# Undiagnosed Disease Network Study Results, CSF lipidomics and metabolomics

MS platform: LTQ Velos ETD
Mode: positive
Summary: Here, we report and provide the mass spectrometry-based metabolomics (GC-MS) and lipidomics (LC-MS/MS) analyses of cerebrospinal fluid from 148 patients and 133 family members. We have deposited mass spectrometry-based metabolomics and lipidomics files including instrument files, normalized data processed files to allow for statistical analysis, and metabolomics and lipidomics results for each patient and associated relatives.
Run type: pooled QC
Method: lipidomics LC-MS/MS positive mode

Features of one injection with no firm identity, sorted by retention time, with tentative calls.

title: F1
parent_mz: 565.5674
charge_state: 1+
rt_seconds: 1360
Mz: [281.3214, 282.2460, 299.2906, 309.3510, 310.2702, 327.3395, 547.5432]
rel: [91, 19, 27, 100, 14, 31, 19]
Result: The ion is C36H73N2O2+. This scan alone may not settle the call.

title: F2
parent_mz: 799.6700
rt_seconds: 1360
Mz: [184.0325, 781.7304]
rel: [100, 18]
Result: The ion is C46H92N2O6P+. This scan alone may not settle the call.

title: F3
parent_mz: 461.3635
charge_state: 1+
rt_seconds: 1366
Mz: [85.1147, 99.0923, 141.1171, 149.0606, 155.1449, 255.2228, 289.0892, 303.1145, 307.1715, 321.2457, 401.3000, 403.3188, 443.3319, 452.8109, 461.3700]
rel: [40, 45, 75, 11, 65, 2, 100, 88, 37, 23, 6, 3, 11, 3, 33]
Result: The ion is C29H49O4+. This scan alone may not settle the call. Some main peaks are unassigned, so the spectrum may be mixed.

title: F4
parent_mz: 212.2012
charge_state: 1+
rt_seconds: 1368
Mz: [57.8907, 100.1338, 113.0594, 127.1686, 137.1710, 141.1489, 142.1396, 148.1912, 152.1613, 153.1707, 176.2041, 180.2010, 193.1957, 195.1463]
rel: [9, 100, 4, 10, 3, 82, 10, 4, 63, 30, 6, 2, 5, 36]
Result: Best ion formula, uncertain: C13H26NO+. This scan alone may not settle the call.

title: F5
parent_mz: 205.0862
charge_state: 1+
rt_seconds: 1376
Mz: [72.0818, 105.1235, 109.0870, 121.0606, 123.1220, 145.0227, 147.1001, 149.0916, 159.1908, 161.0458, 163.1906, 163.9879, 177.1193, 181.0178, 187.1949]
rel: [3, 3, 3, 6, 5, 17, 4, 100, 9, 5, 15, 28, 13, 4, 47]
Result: Best ion formula, uncertain: C12H13O3+. This scan alone may not settle the call. Some main peaks are unassigned, so the spectrum may be mixed.

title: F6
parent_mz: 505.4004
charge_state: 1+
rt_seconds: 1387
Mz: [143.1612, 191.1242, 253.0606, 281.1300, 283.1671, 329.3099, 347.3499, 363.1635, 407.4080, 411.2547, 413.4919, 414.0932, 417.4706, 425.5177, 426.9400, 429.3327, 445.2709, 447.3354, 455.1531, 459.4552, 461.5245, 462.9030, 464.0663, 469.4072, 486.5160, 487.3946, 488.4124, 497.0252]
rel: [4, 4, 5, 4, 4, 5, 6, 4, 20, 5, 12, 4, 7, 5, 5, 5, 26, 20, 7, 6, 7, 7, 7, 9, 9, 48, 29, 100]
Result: Best ion formula, uncertain: C30H53N2O4+. This scan alone may not settle the call.

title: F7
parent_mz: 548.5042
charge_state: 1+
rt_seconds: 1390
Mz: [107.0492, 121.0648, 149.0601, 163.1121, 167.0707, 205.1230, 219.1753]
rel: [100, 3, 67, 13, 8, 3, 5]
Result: [M+NH4]+ of C35H62O3; probably Irganox 1076, CCCCCCCCCCCCCCCCCCOC(=O)CCc1cc(C(C)(C)C)c(O)c(C(C)(C)C)c1 or a near isomer.
Peaks: 219.1753 C15H23O+ | 167.0707 C9H11O3+ | 163.1121 C11H15O+ | 149.0601 C9H9O2+ | 107.0492 C7H7O+
Structure candidates for C35H62O3 [M+NH4]+, most likely first: Irganox 1076, CCCCCCCCCCCCCCCCCCOC(=O)CCc1cc(C(C)(C)C)c(O)c(C(C)(C)C)c1 82% | something else 18%

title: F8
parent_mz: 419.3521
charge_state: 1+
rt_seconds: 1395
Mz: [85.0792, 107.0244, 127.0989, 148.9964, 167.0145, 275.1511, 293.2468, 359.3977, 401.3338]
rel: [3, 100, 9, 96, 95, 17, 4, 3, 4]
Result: Best ion formula, uncertain: C27H47O3+. This scan alone may not settle the call. Some main peaks are unassigned, so the spectrum may be mixed.

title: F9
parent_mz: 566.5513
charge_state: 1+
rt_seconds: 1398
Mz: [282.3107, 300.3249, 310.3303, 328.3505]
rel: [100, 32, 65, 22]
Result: Best ion formula, uncertain: C36H72NO3+. This scan alone may not settle the call. Some main peaks are unassigned, so the spectrum may be mixed.

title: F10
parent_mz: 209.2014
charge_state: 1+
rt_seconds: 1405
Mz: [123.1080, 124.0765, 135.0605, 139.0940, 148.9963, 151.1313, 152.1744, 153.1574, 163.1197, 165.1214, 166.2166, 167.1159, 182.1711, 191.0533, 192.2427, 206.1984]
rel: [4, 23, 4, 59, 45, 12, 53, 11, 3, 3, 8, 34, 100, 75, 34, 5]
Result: The ion is C13H25N2+. This scan alone may not settle the call.

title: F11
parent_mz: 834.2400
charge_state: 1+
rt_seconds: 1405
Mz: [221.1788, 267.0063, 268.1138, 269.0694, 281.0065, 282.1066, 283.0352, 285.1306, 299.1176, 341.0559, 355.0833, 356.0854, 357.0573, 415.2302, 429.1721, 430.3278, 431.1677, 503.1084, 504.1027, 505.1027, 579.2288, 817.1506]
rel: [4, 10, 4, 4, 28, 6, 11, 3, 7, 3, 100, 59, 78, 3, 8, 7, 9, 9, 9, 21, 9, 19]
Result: Reads as siloxane background ion. This scan alone may not settle the call.

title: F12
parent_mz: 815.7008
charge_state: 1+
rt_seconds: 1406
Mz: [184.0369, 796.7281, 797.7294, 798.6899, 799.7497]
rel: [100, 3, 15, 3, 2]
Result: A weak lead: SM 42:1;O2, C47H95N2O6P, [M+H]+.
Peaks: 184.0369 C4H11NO5P+

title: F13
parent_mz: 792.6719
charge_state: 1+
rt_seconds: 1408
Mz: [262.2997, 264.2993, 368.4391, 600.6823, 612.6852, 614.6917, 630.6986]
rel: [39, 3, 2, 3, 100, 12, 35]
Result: The ion is C48H90NO7+. This scan alone may not settle the call. Some main peaks are unassigned, so the spectrum may be mixed.

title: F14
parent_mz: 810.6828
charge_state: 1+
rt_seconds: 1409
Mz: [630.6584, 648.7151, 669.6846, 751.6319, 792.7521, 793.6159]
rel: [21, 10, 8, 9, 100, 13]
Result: The ion is C48H92NO8+. This scan alone may not settle the call. Some main peaks are unassigned, so the spectrum may be mixed.

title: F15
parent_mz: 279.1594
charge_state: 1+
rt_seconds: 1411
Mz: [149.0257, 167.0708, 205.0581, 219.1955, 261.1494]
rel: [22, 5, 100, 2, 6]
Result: Likely formula C16H22O4 ([M+H]+, ion C16H23O4+). Some main peaks are unassigned, so the spectrum may be mixed.
